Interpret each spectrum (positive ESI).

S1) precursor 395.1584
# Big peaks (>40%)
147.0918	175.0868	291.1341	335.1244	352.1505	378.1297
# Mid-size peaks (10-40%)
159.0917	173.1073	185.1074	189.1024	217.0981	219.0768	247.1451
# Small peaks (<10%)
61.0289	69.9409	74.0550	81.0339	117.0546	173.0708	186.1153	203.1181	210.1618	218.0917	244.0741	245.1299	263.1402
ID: No confident match or formula. RT = 5.1 min

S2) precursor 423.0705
# Big peaks (>40%)
423.0711 [C22H15O9+ (precursor)]
# Mid-size peaks (10-40%)
245.0447 [C13H9O5+]	395.0763 [C21H15O8+ (loss of CO)]
# Small peaks (<10%)
56.9616	129.9827	137.0232 [C7H5O3+]	153.0180 [C7H5O4+]	180.9800	217.0483	254.9867	269.0428	271.0238	287.0564	287.2101	301.2198	353.0667 [C19H13O7+ (loss of C3H2O2)]
ID: Tentative composition C22H15O9+. Estimated probability 0.87. RT = 6.6 min

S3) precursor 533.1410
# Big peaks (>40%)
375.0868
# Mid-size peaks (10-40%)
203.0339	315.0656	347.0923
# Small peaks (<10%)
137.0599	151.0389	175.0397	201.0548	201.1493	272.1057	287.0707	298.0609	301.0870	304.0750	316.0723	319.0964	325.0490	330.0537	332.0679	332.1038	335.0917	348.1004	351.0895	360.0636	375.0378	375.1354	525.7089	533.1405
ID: Unassigned. RT = 7.2 min

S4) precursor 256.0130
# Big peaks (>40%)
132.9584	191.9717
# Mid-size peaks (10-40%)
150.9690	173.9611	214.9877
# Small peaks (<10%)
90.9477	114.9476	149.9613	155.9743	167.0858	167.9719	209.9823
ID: Reads as inorganic or metal-containing ion. Estimated probability 0.80. RT = 7.5 min

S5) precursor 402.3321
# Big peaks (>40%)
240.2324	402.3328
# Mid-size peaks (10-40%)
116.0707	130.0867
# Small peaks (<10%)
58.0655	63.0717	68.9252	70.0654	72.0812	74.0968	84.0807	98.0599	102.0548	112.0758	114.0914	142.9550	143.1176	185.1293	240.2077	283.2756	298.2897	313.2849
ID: Ranked ion formulas (unconfirmed): C21H44N3O4+ (88% of fragment height). RT = 7.7 min

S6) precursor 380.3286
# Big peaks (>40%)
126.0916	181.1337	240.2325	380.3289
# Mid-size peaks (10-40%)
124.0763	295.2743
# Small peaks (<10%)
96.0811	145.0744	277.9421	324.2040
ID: Unassigned. RT = 7.9 min

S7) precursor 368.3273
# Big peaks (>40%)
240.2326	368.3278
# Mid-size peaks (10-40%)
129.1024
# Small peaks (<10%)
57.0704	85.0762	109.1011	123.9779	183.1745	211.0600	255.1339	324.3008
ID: Ranked ion formulas (unconfirmed): C21H42N3O2+ (89% of fragment height). Top candidate: [M+H]+ of C21H41N3O2. Assuming C21H42N3O2+: fragments: 240.2326 C15H30NO+, 129.1024 C6H13N2O+, 85.0762 C4H9N2+. RT = 8.2 min

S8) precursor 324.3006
# Big peaks (>40%)
240.2324 [C15H30NO+ (loss of C4H8N2)]	324.3012 [C19H38N3O+ (precursor)]
# Mid-size peaks (10-40%)
85.0763 [C4H9N2+]
# Small peaks (<10%)
57.0702	79.9351	95.8875	99.0166	168.0044	193.9122	258.0459	320.7396
ID: Tentative composition C19H38N3O+. Estimated probability 0.72. RT = 8.2 min

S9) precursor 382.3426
# Big peaks (>40%)
240.2324 [C15H30NO+]	382.3432 [C22H44N3O2+ (precursor)]
# Mid-size peaks (10-40%)
143.1180 [C7H15N2O+]
# Small peaks (<10%)
73.9817	85.0762 [C4H9N2+]	214.8386	285.1230	318.7755	324.3020 [C19H38N3O+ (loss of C3H6O)]	360.1463
ID: Tentative composition C22H44N3O2+. Estimated probability 0.83. RT = 8.5 min

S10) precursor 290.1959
# Big peaks (>40%)
100.0394 [C4H6NO2+]	178.0711 [C6H12NO5+]
# Mid-size peaks (10-40%)
57.0704 [C4H9+]	71.0860 [C5H11+]	73.0287 [C3H5O2+]	118.0499 [C4H8NO3+]	142.0501 [C6H8NO3+]	160.0610 [C6H10NO4+]	290.1967 [C14H28NO5+ (precursor)]
# Small peaks (<10%)
55.0601	56.0501 [C3H6N+]	98.0602 [C5H8NO+]	149.0891	168.9482	193.1201	198.1608	225.9439	243.9533
ID: Ion C14H28NO5+, likely [M+H]+ of C14H27NO5; structure open. Estimated probability 0.75. RT = 8.7 min

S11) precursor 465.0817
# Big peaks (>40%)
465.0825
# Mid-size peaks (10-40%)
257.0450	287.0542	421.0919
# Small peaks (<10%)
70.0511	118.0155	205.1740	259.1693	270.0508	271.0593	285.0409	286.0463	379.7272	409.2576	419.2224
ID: Ion C24H17O10+, likely [M+H]+ of C24H16O10; structure open. RT = 8.8 min

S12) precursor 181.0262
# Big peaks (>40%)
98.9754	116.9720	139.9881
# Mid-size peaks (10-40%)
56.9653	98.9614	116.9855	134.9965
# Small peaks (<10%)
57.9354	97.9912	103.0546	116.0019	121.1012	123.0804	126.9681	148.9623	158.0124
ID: Reads as inorganic or metal-containing ion. Estimated probability 0.80. RT = 9.2 min

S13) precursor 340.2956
# Big peaks (>40%)
141.1023 [C7H13N2O+]
# Mid-size peaks (10-40%)
158.1290 [C7H16N3O+]	340.2962 [C19H38N3O2+ (precursor)]
# Small peaks (<10%)
74.0970	113.0708 [C5H9N2O+]	196.8806	216.1261	239.1857	240.2324
ID: Ion C19H38N3O2+, likely [M+H]+ of C19H37N3O2; structure open. Estimated probability 0.83. RT = 10.7 min

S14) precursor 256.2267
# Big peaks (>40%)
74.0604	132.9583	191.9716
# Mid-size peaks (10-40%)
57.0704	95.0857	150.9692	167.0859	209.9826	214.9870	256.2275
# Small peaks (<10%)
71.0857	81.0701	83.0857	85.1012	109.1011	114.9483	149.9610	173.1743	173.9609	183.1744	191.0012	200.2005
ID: Ion C15H30NO2+, likely [M+H]+ of C15H29NO2; structure open. Some main peaks are unassigned, so the spectrum may be mixed. RT = 10.9 min

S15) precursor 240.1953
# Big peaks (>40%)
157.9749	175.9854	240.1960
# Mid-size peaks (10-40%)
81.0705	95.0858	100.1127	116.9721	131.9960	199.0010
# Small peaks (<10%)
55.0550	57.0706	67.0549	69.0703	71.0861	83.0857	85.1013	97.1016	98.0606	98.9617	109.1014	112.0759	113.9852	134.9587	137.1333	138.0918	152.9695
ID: Unknown. RT = 10.9 min

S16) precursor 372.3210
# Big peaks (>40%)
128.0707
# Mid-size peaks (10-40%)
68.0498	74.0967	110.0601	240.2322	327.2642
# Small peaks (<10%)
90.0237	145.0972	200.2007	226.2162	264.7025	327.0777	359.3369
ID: Precursor loses C2H7N to 327.2642. Ranked ion formulas (unconfirmed): C20H42N3O3+ (86% of fragment height). RT = 11.0 min

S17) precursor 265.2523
# Big peaks (>40%)
247.2433	265.2530 [C18H33O+ (precursor)]
# Mid-size peaks (10-40%)
55.0548 [C4H7+]	67.0547 [C5H7+]	69.0702 [C5H9+]	81.0701 [C6H9+]	83.0858 [C6H11+]	95.0855 [C7H11+]	97.1011 [C7H13+]	107.0856 [C8H11+]	109.1011 [C8H13+]	111.1167 [C8H15+]	121.1013 [C9H13+]	123.1165 [C9H15+]	135.1167 [C10H15+]	149.1327 [C11H17+]
# Small peaks (<10%)
57.0705 [C4H9+]	79.0546 [C6H7+]	85.1011 [C6H13+]	93.0698 [C7H9+]	97.0648 [C6H9O+]	111.0804 [C7H11O+]	125.1329 [C9H17+]	177.1642 [C13H21+ (loss of C5H12O)]	191.1801 [C14H23+ (loss of C4H10O)]	218.0258	220.7756	263.1456
ID: Composition C18H33O+; not identified further. Likely class: Fatty Acyls. Estimated probability 1.00. RT = 11.4 min

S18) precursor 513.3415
# Big peaks (>40%)
163.0756 [C10H11O2+]	181.0496 [C9H9O4+]	209.0810 [C11H13O4+]	253.0710 [C12H13O6+]
# Mid-size peaks (10-40%)
57.0704 [C4H9+]	71.0860 [C5H11+]	135.0803 [C9H11O+]	153.0551 [C8H9O3+]	161.0596 [C10H9O2+]	181.0862 [C10H13O3+]	207.0652 [C11H11O4+]	235.0600 [C12H11O5+]
# Small peaks (<10%)
70.0403	84.9156	93.0698	105.0698 [C8H9+]	109.0651 [C7H9O+]	133.0646 [C9H9O+]	151.0762 [C9H11O2+]	179.0706 [C10H11O3+]	191.0697 [C11H11O3+]	225.0764 [C11H13O5+]	382.0409
ID: Ion C28H49O8+, likely [M+H]+ of C28H48O8; structure open. Estimated probability 0.84. RT = 11.7 min

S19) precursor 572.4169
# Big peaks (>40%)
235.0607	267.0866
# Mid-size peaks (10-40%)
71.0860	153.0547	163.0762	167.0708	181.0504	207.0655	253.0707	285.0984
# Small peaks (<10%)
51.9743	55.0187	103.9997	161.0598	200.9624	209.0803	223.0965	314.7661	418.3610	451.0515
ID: Unassigned. RT = 12.0 min

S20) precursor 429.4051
# Big peaks (>40%)
90.0551 [C3H8NO2+]	254.2117	272.2222 [C15H30NO3+]
# Mid-size peaks (10-40%)
72.0447 [C3H6NO+]	183.1744 [C12H23O+]	384.3478 [C23H46NO3+ (loss of C2H7N)]
# Small peaks (<10%)
57.0705 [C4H9+]	71.0860 [C5H11+]	83.0858	95.0858 [C7H11+]	109.1014 [C8H13+]	112.9427	165.1635	171.8019	202.1804 [C11H24NO2+]	212.2011 [C13H26NO+]	248.2684	272.1987
ID: Tentative composition C25H53N2O3+. Estimated probability 0.56. RT = 12.3 min

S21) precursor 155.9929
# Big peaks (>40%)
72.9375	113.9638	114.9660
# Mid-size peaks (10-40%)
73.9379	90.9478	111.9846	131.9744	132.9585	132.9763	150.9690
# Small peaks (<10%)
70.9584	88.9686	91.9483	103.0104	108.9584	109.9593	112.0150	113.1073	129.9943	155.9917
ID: Reads as inorganic or metal-containing ion. Estimated probability 0.80. RT = 14.3 min

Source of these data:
Species: Bifidobacterium longum subsp. infantis
Instrument: Q Exactive
Study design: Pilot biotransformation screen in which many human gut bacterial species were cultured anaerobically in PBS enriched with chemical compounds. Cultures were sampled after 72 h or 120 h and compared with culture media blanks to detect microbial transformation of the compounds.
Medium: PBS 1x enriched with chemical compounds
Method: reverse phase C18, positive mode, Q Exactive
Setting: anaerobic
Time: 120 h
Material: bacterial culture
Extract: methanol-water 1:1
Data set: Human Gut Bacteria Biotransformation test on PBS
